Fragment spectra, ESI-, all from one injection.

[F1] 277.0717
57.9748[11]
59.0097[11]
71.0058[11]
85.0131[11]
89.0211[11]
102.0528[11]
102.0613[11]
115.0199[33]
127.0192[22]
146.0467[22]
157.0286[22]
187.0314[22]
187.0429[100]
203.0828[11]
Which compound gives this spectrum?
Tentative composition C14H13O6-. Some main peaks are unassigned, so the spectrum may be mixed. Retention 4.5 min.

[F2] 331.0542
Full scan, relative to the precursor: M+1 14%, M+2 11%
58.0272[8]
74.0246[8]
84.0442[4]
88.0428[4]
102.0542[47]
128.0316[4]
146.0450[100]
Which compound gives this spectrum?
Low-mass fragments fit 74.0246 C2H4NO2-. Tentative formulas, best first: C10H11N4O9-, score 0.13. Retention 4.5 min.

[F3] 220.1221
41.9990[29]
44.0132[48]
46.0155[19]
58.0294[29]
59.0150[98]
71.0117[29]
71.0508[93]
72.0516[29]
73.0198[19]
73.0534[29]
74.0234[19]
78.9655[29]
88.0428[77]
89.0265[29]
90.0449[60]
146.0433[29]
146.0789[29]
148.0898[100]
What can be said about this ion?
Low-mass fragments fit 71.0508 C4H7O-, 59.0150 C2H3O2-, 58.0294 C2H4NO-. Retention 4.5 min.

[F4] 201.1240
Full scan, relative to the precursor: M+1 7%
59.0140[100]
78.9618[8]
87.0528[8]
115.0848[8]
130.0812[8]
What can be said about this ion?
Ion C9H17N2O3-, likely [M-H]- of C9H18N2O3; structure open. Estimated probability 0.77. Retention 4.5 min.
Fragment ions: m/z 59.0140 C2H3O2-

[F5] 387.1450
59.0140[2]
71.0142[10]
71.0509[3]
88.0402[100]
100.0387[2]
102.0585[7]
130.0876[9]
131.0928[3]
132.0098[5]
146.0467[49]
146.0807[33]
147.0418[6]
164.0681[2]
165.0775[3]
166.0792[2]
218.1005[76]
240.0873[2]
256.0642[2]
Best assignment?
Low-mass fragments fit 88.0402 C3H6NO2-, 71.0142 C3H3O2-. Retention 4.5 min.

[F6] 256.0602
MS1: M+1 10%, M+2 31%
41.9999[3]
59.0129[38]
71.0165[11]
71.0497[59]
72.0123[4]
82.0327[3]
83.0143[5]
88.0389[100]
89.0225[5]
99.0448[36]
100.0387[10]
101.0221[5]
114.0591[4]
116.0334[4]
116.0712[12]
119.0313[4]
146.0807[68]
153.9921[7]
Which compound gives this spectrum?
Tentative composition C8H15ClNO6-. This scan alone may not settle the call. Retention 4.5 min.

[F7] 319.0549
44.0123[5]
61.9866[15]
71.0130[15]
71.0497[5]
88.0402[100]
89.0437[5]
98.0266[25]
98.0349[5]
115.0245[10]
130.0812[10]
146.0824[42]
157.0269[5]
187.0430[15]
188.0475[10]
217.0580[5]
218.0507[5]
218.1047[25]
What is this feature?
Low-mass fragments fit 88.0402 C3H6NO2-, 71.0130 C3H3O2-. Retention 4.5 min.

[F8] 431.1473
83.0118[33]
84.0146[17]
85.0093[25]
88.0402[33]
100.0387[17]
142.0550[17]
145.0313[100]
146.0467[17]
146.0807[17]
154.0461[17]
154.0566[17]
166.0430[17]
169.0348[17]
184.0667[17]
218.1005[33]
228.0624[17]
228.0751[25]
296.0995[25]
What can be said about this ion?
Low-mass fragments fit 88.0402 C3H6NO2-. Retention 4.5 min.

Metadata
Sample origin: Homo sapiens
Instrument: ABI Sciex 6600 TripleTOF
Preparation in this study: Cells washed with PBS, extracted with cold methanol/acetonitrile (1:1), dried, redissolved in acetonitrile/water; HILIC (BEH Amide) with ammonium acetate/hydroxide and acetonitrile gradient; AB Sciex 6600 TripleTOF, positive and negative modes.
Study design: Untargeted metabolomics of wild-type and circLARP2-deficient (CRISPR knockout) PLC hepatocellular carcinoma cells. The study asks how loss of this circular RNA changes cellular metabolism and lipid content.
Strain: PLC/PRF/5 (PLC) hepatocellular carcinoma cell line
Genotype: wild type
Material: Cultured cells
Sample: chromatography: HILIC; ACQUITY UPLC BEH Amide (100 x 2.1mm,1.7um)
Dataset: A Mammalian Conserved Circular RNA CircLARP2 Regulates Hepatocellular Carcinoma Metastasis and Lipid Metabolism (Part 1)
